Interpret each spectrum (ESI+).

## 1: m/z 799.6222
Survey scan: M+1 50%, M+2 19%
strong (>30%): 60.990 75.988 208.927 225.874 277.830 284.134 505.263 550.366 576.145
Tentative composition C48H88KO6+. This ion alone may not settle the call. Some main peaks are unassigned, so the spectrum may be mixed. It comes off at 2690 s. Energy setting: 30.

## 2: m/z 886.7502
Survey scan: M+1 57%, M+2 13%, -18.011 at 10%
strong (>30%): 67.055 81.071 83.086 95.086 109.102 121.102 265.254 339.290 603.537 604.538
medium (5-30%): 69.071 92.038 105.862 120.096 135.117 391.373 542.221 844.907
Tentative composition C55H100NO7+. The call may need more than this one scan. (p = 0.69). It comes off at 2694 s. Energy setting: 30.

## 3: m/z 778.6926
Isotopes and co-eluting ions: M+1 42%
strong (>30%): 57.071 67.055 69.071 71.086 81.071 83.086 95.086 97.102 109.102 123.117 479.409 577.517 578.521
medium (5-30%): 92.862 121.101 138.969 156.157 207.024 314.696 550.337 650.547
Tentative composition C48H92NO6+. (p = 0.73). It comes off at 2688 s. Energy setting: 30.

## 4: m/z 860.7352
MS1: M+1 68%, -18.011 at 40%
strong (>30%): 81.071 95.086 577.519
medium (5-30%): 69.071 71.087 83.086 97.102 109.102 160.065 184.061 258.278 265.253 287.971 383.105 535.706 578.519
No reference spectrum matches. No formula scored well. It comes off at 2692 s. Energy setting: 30.

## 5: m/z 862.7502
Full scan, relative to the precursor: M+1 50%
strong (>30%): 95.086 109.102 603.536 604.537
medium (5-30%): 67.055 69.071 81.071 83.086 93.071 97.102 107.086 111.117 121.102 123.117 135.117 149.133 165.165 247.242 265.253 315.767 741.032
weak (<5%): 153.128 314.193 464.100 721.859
Tentative composition C53H100NO7+. It comes off at 2694 s. Energy setting: 30.

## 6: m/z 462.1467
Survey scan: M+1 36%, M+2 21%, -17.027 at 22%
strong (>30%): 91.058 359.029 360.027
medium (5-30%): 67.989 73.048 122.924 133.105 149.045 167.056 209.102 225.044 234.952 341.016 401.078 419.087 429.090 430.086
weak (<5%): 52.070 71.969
Likely siloxane background ion. (p = 0.95). It comes off at 2688 s. Energy setting: 30.

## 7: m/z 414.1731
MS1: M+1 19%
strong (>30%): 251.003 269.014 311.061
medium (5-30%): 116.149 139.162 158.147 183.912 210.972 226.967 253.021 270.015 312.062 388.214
Likely iron adduct ion: FeC16H38O6S+. (p = 0.77). It comes off at 2694 s. Energy setting: 30.

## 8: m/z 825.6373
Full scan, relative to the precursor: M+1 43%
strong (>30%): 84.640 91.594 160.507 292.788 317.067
The ion is C50H90KO6+. This ion alone may not settle the call. Some main peaks are unassigned, so the spectrum may be mixed. It comes off at 2692 s. Energy setting: 30.

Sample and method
Organism listed for the study: Reticulitermes speratus
Mass spectrometer: Q Exactive
Run details: tissue: Worker midgut content; isolate: WMC_MT548; organism: Reticulitermes speratus
Accession: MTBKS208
